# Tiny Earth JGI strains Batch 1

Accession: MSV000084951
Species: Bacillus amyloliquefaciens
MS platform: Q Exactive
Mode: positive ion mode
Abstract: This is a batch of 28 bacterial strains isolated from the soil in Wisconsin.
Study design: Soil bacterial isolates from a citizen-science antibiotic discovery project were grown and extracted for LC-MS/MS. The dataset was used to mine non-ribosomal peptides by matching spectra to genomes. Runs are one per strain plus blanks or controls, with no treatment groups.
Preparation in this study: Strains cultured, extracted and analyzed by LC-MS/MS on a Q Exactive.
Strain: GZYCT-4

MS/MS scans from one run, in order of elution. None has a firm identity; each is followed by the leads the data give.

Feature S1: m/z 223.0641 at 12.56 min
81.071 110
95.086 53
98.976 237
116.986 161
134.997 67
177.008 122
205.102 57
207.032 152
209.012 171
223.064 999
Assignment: Low-mass fragments fit 95.086 C7H11+, 81.071 C6H9+.

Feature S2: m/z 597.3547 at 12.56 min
70.066 235 C4H8N+
119.086 149 C9H11+
136.113 272 C9H14N+
145.102 134 C11H13+
164.108 187 C10H14NO+
182.118 999 C10H16NO2+
197.133 149 C15H17+
221.133 139 C17H17+
239.144 174 C17H19O+
267.139 151 C18H19O2+
Assignment: Best ion formula, uncertain: C34H49N2O7+.

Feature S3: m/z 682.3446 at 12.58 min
93.071 342 C7H9+
105.071 305 C8H9+
117.070 307 C9H9+
129.070 420 C10H9+
131.086 475 C10H11+
155.086 351 C12H11+
169.102 350 C13H13+
238.172 310 C18H22+•
349.217 999 C24H29O2+
367.228 840 C24H31O3+
Assignment: Tentatively CC1CCCC=CC=CC(O)CC(O)CC=CC=CC(OC2OC(COC(=O)CCC(=O)O)C(O)C(O)C2O)CC=CC=CC(=O)O1 or a related isomer (C34H48O13, [M+NH4]+).
Ranked candidates for C34H48O13 [M+NH4]+: Macrolactin W, CC1CCCC=CC=CC(O)CC(O)CC=CC=CC(OC(=O)CCC(=O)OC2OC(CO)C(O)C(O)C2O)CC=CC=CC(=O)O1 0.16; CC1CCCC=CC=CC(O)CC(O)CC=CC=CC(OC2OC(COC(=O)CCC(=O)O)C(O)C(O)C2O)CC=CC=CC(=O)O1 0.14; other 0.70

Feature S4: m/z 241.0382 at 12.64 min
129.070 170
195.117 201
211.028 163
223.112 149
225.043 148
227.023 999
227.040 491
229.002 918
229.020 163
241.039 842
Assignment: Neutral losses: CH2O to 211.028.

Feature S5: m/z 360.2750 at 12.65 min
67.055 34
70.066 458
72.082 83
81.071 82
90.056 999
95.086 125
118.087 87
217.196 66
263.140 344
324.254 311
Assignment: Neutral losses: 2 H2O to 324.254. Low-mass fragments fit 118.087 C5H12NO2+, 95.086 C7H11+, 90.056 C3H8NO2+, 81.071 C6H9+.

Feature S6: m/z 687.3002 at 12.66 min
169.048 21
243.100 44 C13H16NaO3+
301.055 73 C10H14NaO9+
303.069 683 C10H16NaO9+
389.210 38 C24H30NaO3+
407.220 421 C24H32NaO4+
409.237 130 C24H34NaO4+
521.166 40
669.291 164 C34H46NaO12+ (H2O lost)
687.301 999 precursor
Assignment: Tentatively CC1CCCC=CC=CC(O)CC(O)CC=CC=CC(OC2OC(COC(=O)CCC(=O)O)C(O)C(O)C2O)CC=CC=CC(=O)O1 or a related isomer (C34H48O13, [M+Na]+).
Ranked candidates for C34H48O13 [M+Na]+: CC1CCCC=CC=CC(O)CC(O)CC=CC=CC(OC2OC(COC(=O)CCC(=O)O)C(O)C(O)C2O)CC=CC=CC(=O)O1 0.14; Macrolactin W, CC1CCCC=CC=CC(O)CC(O)CC=CC=CC(OC(=O)CCC(=O)OC2OC(CO)C(O)C(O)C2O)CC=CC=CC(=O)O1 0.10; other 0.76

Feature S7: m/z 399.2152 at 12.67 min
55.055 203 C4H7+
83.086 414 C6H11+
91.055 148 C7H7+
93.071 137 C7H9+
117.070 155 C9H9+
129.070 145 C10H9+
131.086 159 C10H11+
169.102 195 C13H13+
182.118 150
399.215 999 precursor
Assignment: Likely formula C22H32O5 ([M+Na]+, ion C22H32NaO5+).

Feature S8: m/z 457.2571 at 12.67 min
70.066 19
210.061 18
221.815 19
245.115 35
249.147 94 C13H22NaO3+
259.095 304 C13H16NaO4+
271.709 17
405.151 18
439.247 175 C25H36NaO5+ (H2O lost)
457.258 999 precursor
Assignment: Best ion formula, uncertain: C25H38NaO6+.
Ranked candidates for C25H38O6 [M+Na]+: CCC1C=CC(=O)OC1C=CC(O)(CCO)C(O)CC(O)C=CC=CC1CCCCC1 0.09; CCC1CCC(O)CCC=CC(O)CC(O)CC=CC=CC(O)CC=CC=CC(=O)O1 (in silico) 0.03; other 0.88

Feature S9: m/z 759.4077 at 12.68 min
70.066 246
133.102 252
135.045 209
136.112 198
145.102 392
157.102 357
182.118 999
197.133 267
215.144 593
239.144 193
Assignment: Candidate ion formulas, none certain: C40H59N2O12+ (score 0.14, explains 91%). Low-mass fragments fit 157.102 C12H13+, 145.102 C11H13+, 136.112 C9H14N+, 133.102 C10H13+.

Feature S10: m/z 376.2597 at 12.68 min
57.071 57 C4H9+
60.045 203 C2H6NO+
81.071 49 C6H9+
88.040 91 C3H6NO2+
95.086 62 C7H11+
106.051 999 C3H8NO3+
293.187 52 C16H25N2O3+ (C5H9N lost)
302.187 95 C17H24N3O2+ (C4H10O lost)
340.249 189
376.260 665 precursor
Assignment: Tentatively CC(C)(C)C(=O)Nc1cc(NC(=O)C(C)(C)C)cc(NC(=O)C(C)(C)C)c1 (C21H33N3O3, [M+H]+). A better scan would help confirm this.
Ranked candidates for C21H33N3O3 [M+H]+: CC(C)(C)C(=O)Nc1cc(NC(=O)C(C)(C)C)cc(NC(=O)C(C)(C)C)c1 0.57; other 0.43

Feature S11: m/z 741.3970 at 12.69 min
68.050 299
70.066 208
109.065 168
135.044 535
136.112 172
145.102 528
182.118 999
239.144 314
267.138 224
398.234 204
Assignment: Candidate ion formulas, none certain: C32H61N4O13S+ (score 0.14, explains 89%); C40H57N2O11+ (score 0.11, explains 85%). Low-mass fragments fit 145.102 C11H13+, 136.112 C9H14N+, 109.065 C7H9O+.

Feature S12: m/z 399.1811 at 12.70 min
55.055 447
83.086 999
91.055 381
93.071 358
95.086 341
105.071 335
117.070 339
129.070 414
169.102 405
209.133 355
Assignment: Low-mass fragments fit 169.102 C13H13+, 129.070 C10H9+, 117.070 C9H9+, 105.071 C8H9+, 95.086 C7H11+, 93.071 C7H9+, 91.055 C7H7+, 83.086 C6H11+. Possible markers: 91.055 (benzyl or tropylium).

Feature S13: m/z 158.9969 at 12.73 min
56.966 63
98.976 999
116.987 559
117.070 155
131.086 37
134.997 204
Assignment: Likely inorganic or metal-containing ion.

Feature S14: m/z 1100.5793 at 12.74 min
136.076 92 C8H10NO+
155.082 188 C7H11N2O2+
183.150 311 C10H19N2O+
213.088 91 C9H13N2O4+
217.134 116 C13H17N2O+
252.135 161 C12H18N3O3+
284.161 91 C13H22N3O4+
337.224 354
365.220 179 C18H29N4O4+
1083.552 999
Assignment: Ion formula C55H78N11O13+; adduct and structure open. Likely class: Carboxylic acids and derivatives. A better scan would help confirm this.

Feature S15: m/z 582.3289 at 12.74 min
105.070 448 C8H9+
117.070 639 C9H9+
129.070 569 C10H9+
131.086 999 C10H11+
145.102 431 C11H13+
155.086 463 C12H11+
157.102 466 C12H13+
169.102 524 C13H13+
349.217 788
367.228 665
Assignment: Best ion formula, uncertain: C30H48NO10+.

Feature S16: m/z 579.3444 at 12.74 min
68.050 278 C4H6N+
70.066 321 C4H8N+
119.086 214 C9H11+
135.045 353 C8H7O2+
136.113 223 C9H14N+
145.102 240 C11H13+
182.118 999 C10H16NO2+
239.144 305 C17H19O+
267.139 259 C18H19O2+
398.234 195 C24H32NO4+
Assignment: Best ion formula, uncertain: C34H47N2O6+.

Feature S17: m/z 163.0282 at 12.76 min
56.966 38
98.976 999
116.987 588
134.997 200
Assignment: Likely inorganic or metal-containing ion.

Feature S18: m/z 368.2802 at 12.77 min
67.055 507 C5H7+
79.055 452 C6H7+
81.071 481 C6H9+
91.055 467 C7H7+
93.071 428 C7H9+
95.086 472 C7H11+
105.070 502 C8H9+
120.066 999 C4H10NO3+
131.086 463 C10H11+
350.220 971
Assignment: Best ion formula, uncertain: C21H38NO4+.

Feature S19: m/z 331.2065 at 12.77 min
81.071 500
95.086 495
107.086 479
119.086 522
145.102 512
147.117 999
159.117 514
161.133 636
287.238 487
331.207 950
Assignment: Candidate ion formulas, none certain: C24H27O+ (score 0.81, explains 82%). Under C24H27O+: main product ions: 161.133 C12H17+, 159.117 C12H15+, 147.117 C11H15+, 145.102 C11H13+, 119.086 C9H11+, 107.086 C8H11+, 95.086 C7H11+, 81.071 C6H9+.

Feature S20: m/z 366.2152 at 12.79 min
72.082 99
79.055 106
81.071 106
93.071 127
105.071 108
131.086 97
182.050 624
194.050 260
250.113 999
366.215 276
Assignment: Best ion formula, uncertain: C24H29O3+. The selected precursor is its M+1 isotope peak.

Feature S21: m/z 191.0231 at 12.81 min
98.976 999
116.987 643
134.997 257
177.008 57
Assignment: Likely calcium adduct ion: CaC5H11O5+.

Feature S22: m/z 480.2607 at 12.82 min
93.071 90 C7H9+
95.050 110 C6H7O+
105.071 215 C8H9+
117.071 103 C9H9+
119.086 109 C9H11+
131.086 271 C10H11+
143.086 230 C11H11+
159.117 465 C12H15+
169.102 492 C13H13+
187.112 999 C13H15O+
Assignment: Best ion formula, uncertain: C25H38NO8+.

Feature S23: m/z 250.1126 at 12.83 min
69.071 119 C5H9+
134.047 33
182.050 999 C6H8N5S+ (C5H8 lost)
194.050 153 C7H8N5S+ (C4H8 lost)
250.113 590 precursor
Assignment: Tentatively N-(3-methylbut-2-enyl)-2-methylsulfanyl-7H-purin-6-amine, CSc1nc(NCC=C(C)C)c2[nH]cnc2n1 (C11H15N5S, [M+H]+).
Ranked candidates for C11H15N5S [M+H]+: N-(3-methylbut-2-enyl)-2-methylsulfanyl-7H-purin-6-amine, CSc1nc(NCC=C(C)C)c2[nH]cnc2n1 0.62; other 0.38

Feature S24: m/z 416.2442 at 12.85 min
70.066 279 C4H8N+
119.086 999 C9H11+
120.089 450
145.101 187 C11H13+
169.102 158 C13H13+
197.133 202 C15H17+
207.117 314 C16H15+
221.133 200 C17H17+
267.139 378 C18H19O2+
285.149 156 C18H21O3+
Assignment: Best ion formula, uncertain: C24H34NO5+.

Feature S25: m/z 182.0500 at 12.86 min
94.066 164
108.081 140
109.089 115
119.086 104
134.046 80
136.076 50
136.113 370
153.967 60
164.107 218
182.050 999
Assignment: Best ion formula, uncertain: C6H8N5S+. This spectrum alone may not be enough to confirm it.

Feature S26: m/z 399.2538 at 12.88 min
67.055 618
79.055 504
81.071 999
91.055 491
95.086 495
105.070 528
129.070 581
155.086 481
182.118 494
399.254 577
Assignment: Low-mass fragments fit 155.086 C12H11+, 129.070 C10H9+, 105.070 C8H9+, 95.086 C7H11+, 91.055 C7H7+, 81.071 C6H9+, 79.055 C6H7+. Possible markers: 91.055 (benzyl or tropylium).

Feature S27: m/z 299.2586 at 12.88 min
57.071 339 C4H9+
69.071 277 C5H9+
81.071 218 C6H9+
91.055 327 C7H7+
97.029 441 C5H5O2+
119.086 719 C9H11+
131.086 238 C10H11+
136.113 413
182.118 600
299.259 999 precursor
Assignment: A weak lead: MG 15:0, C18H36O4, [M+H-H2O]+.

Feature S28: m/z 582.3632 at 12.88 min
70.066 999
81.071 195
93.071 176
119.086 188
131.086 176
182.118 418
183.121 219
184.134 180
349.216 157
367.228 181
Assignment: Low-mass fragments fit 131.086 C10H11+, 119.086 C9H11+, 93.071 C7H9+, 81.071 C6H9+.

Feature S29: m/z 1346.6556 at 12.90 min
117.070 158 C9H9+
129.070 223 C10H9+
131.086 226 C10H11+
157.102 147 C12H13+
169.102 192 C13H13+
237.164 172 C18H21+
238.172 164 C18H22+•
349.217 859 C24H29O2+
367.228 999 C24H31O3+
385.238 152 C24H33O4+
Assignment: Tentatively CC1CCCC=CC=CC(O)CC(O)CC=CC=CC(OC2OC(COC(=O)CCC(=O)O)C(O)C(O)C2O)CC=CC=CC(=O)O1 or a related isomer (C34H48O13, [2M+NH4]+). Another ion of the same compound would help confirm this.

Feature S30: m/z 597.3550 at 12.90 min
70.066 270 C4H8N+
119.086 181 C9H11+
136.112 234 C9H14N+
145.102 229 C11H13+
157.102 189 C12H13+
182.118 999 C10H16NO2+
197.133 198 C15H17+
215.144 263 C15H19O+
239.144 214 C17H19O+
267.139 257 C18H19O2+
Assignment: Best ion formula, uncertain: C34H49N2O7+.

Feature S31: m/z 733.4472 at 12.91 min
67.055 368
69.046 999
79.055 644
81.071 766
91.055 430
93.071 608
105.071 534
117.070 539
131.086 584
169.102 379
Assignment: Low-mass fragments fit 169.102 C13H13+, 131.086 C10H11+, 117.070 C9H9+, 105.071 C8H9+, 93.071 C7H9+, 91.055 C7H7+, 81.071 C6H9+, 79.055 C6H7+. Possible markers: 91.055 (benzyl or tropylium).

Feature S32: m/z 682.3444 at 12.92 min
67.055 371 C5H7+
81.071 400 C6H9+
93.071 435 C7H9+
117.070 415 C9H9+
129.070 490 C10H9+
131.086 551 C10H11+
145.102 372 C11H13+
155.086 395 C12H11+
349.217 943 C24H29O2+
367.228 999 C24H31O3+
Assignment: Tentatively CC1CCCC=CC=CC(O)CC(O)CC=CC=CC(OC2OC(COC(=O)CCC(=O)O)C(O)C(O)C2O)CC=CC=CC(=O)O1 or a related isomer (C34H48O13, [M+NH4]+).
Ranked candidates for C34H48O13 [M+NH4]+: Macrolactin W, CC1CCCC=CC=CC(O)CC(O)CC=CC=CC(OC(=O)CCC(=O)OC2OC(CO)C(O)C(O)C2O)CC=CC=CC(=O)O1 0.16; CC1CCCC=CC=CC(O)CC(O)CC=CC=CC(OC2OC(COC(=O)CCC(=O)O)C(O)C(O)C2O)CC=CC=CC(=O)O1 0.14; other 0.70

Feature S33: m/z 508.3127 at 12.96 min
60.045 156 C2H6NO+
70.066 34
88.040 72 C3H6NO2+
106.050 999 C3H8NO3+
157.102 60 C12H13+
215.143 71 C15H19O+
328.249 361 C18H34NO4+
Assignment: Best ion formula, uncertain: C24H46NO10+. Another ion of the same compound would help confirm this.

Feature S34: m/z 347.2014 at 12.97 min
91.055 133 C7H7+
106.050 349
155.086 137 C12H11+
179.086 146 C14H11+
193.102 116 C15H13+
207.117 165 C16H15+
235.149 128 C18H19+
236.156 147 C18H20+•
329.191 158 C24H25O+ (H2O lost)
347.201 999 precursor
Assignment: Ion formula C24H27O2+; adduct and structure open.
